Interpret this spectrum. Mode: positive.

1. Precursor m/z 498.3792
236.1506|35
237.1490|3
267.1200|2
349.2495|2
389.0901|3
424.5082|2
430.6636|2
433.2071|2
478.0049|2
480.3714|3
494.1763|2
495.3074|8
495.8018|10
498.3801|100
Best ion formula, uncertain: C28H52NO6+. It comes off at 5.8 min.
